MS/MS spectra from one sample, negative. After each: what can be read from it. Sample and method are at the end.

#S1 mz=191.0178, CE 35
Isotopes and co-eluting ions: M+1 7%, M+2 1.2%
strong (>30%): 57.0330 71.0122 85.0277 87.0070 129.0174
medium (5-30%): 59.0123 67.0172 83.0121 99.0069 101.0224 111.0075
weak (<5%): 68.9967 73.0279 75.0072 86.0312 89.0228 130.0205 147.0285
Ion formula C6H7O7-; adduct and structure open. Some main peaks are unassigned, so the spectrum may be mixed. Eluted at 5.9 min.

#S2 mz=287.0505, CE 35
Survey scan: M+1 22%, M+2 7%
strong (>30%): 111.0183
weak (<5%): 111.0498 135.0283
Best ion formula, uncertain: C10H11N2O8-. Eluted at 5.9 min.

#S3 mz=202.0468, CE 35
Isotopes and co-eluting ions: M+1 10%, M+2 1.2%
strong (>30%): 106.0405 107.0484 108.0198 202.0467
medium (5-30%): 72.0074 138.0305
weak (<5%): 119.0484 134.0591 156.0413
Formula candidates: C6H8N3O5- (71% of fragment height). Precursor loses CH2O2 + H2O to 138.0305. Small ions: 138.0305 C5H4N3O2-, 108.0198 C4H2N3O-. Eluted at 6.0 min.

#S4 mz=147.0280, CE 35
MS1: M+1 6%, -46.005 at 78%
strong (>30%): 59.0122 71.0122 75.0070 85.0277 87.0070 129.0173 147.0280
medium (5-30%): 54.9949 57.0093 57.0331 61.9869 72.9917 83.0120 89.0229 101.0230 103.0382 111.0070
Precursor loses H2O to 129.0173, 2 H2O to 111.0070, C2H4O2 to 87.0070, CH2O2 + H2O to 83.0120. Eluted at 6.0 min.

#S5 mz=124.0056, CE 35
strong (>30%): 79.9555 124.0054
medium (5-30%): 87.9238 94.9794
Reads as inorganic or metal-containing ion. A better scan would help confirm this. Estimated probability 0.78. The spectrum may be mixed. Eluted at 6.1 min.

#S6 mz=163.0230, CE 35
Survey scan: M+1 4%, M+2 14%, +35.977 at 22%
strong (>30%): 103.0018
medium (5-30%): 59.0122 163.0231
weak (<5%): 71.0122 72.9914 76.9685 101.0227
Ion formula C5H7O6-; adduct and structure open. Some main peaks are unassigned, so the spectrum may be mixed. Eluted at 6.2 min.

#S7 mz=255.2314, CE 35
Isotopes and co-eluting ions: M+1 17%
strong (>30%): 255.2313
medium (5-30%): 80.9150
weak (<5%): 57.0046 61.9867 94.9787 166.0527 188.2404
Ion formula C16H31O2-; adduct and structure open. Eluted at 6.3 min.

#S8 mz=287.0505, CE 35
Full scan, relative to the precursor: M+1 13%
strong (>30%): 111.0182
Best ion formula, uncertain: C10H11N2O8-. Eluted at 6.3 min.

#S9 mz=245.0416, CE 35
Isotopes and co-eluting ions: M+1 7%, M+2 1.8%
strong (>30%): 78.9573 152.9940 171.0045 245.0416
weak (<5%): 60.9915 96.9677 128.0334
Best ion formula, uncertain: C6H14O8P-. The call may need more than this one scan. Some main peaks are unassigned, so the spectrum may be mixed. Eluted at 6.3 min.

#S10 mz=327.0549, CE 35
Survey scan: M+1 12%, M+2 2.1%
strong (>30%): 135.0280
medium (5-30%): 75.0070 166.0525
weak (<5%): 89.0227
Formula candidates: C11H11N4O8- (90% of fragment height). Eluted at 6.4 min.

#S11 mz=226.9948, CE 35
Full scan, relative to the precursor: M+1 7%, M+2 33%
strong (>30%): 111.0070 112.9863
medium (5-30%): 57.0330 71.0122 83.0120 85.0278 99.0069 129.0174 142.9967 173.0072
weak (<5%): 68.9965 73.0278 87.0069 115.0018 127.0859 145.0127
Best ion formula, uncertain: C6H8ClO7-. Another ion of the same compound would help confirm this. Some main peaks are unassigned, so the spectrum may be mixed. Eluted at 6.4 min.

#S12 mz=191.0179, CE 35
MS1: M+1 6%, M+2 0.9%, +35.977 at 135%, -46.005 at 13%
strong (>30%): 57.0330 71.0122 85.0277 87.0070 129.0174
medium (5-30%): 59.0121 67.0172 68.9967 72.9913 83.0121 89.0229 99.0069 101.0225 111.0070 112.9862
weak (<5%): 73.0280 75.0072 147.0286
Ion formula C6H7O7-; adduct and structure open. Some main peaks are unassigned, so the spectrum may be mixed. Eluted at 6.5 min.

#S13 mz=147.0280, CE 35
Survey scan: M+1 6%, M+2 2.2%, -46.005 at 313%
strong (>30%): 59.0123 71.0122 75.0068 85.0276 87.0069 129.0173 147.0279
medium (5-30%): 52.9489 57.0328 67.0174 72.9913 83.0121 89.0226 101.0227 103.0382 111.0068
Precursor loses H2O to 129.0173, CO2 to 103.0382, CH2O2 to 101.0227, C2H4O2 to 87.0069. Eluted at 6.5 min.

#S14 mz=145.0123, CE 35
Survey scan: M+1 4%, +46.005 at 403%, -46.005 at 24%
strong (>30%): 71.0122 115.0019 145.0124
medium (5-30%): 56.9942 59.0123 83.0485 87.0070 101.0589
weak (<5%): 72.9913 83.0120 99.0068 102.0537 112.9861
Precursor loses CH2O to 115.0019, C2H2O3 to 71.0122, C3H2O3 to 59.0123. Eluted at 6.6 min.

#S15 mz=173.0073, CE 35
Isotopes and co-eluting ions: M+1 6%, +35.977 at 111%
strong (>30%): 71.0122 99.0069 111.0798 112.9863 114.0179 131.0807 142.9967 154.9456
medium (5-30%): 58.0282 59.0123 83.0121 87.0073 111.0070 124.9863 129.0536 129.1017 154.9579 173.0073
Ion formula C6H5O6-; adduct and structure open. A better scan would help confirm this. Some main peaks are unassigned, so the spectrum may be mixed. Eluted at 6.6 min.

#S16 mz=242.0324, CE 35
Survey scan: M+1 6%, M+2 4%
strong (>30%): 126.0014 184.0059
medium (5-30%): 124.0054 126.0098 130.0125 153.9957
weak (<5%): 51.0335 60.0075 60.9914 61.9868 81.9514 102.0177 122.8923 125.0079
Likely iron adduct ion: FeC6H15N2O3Na-. Estimated probability 0.64. Eluted at 6.7 min.

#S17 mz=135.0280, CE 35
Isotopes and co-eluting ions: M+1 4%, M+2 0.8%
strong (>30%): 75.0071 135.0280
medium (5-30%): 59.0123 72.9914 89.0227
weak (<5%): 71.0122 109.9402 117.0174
Precursor loses CH2O2 to 89.0227, C2H4O2 to 75.0071. Eluted at 6.7 min.

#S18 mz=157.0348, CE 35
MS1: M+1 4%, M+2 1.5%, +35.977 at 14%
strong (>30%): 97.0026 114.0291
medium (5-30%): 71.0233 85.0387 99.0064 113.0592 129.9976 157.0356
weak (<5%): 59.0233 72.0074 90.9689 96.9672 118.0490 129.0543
Best ion formula, uncertain: C4H5N4O3-. The call may need more than this one scan. Some main peaks are unassigned, so the spectrum may be mixed. Eluted at 6.8 min.

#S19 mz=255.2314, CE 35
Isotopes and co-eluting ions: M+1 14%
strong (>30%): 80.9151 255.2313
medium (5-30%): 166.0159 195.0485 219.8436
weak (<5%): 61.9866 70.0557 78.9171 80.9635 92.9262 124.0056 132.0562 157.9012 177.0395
Best ion formula, uncertain: C16H31O2-. Eluted at 6.8 min.

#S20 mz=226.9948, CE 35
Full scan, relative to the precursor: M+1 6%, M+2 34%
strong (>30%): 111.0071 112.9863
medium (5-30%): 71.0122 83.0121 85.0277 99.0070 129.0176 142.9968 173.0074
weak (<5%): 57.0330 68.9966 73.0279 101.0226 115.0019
Best ion formula, uncertain: C6H8ClO7-. Another ion of the same compound would help confirm this. Some main peaks are unassigned, so the spectrum may be mixed. Eluted at 6.8 min.

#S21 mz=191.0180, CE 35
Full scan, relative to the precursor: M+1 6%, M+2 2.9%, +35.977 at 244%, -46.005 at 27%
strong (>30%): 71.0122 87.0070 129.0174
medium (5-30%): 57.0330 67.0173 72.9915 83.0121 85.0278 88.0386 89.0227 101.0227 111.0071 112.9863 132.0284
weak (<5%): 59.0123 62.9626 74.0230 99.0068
Ion formula C6H7O7-; adduct and structure open. Some main peaks are unassigned, so the spectrum may be mixed. Eluted at 6.9 min.

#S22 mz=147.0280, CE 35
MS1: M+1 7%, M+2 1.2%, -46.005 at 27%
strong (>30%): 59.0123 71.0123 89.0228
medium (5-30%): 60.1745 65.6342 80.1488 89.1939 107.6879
Best ion formula, uncertain: C5H7O5-. Some main peaks are unassigned, so the spectrum may be mixed. Eluted at 6.9 min.

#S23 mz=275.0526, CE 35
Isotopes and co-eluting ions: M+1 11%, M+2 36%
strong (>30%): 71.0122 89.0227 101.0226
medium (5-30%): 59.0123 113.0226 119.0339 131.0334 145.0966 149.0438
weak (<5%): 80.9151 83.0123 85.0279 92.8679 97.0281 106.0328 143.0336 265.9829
Best ion formula, uncertain: C8H16ClO8-. Some main peaks are unassigned, so the spectrum may be mixed. Eluted at 6.9 min.

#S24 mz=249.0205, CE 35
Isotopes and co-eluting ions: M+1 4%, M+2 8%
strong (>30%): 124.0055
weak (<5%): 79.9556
Best ion formula, uncertain: C4H13N2O6S2-. Some main peaks are unassigned, so the spectrum may be mixed. Eluted at 7.0 min.

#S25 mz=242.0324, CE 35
strong (>30%): 60.9914 76.0567 78.9574 126.0011 [C5H4NOS- loss of CH8O6]
medium (5-30%): 164.0148
Best ion formula, uncertain: C6H12NO7S-. A better scan would help confirm this. Estimated probability 0.72. Eluted at 7.1 min.
Possible structures (probability): O=C(NCCS(=O)(=O)O)C(O)C(O)CO as [M-H]- (in silico) 0.07; N-Glycolyltaurine, O=C(CO)NCCS(=O)(=O)O as [M+CH3COO]- 0.04; none of these 0.89

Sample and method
Sample origin: Mus musculus
MS platform: Thermo Q Exactive Orbitrap
Time: embryonic day 12
Genotype: wild type dam
Health: normal pregnancy (euglycemic)
Treatment: 13C-glucose infusion of dam for 3 hours
Material: fetal brain
Sample: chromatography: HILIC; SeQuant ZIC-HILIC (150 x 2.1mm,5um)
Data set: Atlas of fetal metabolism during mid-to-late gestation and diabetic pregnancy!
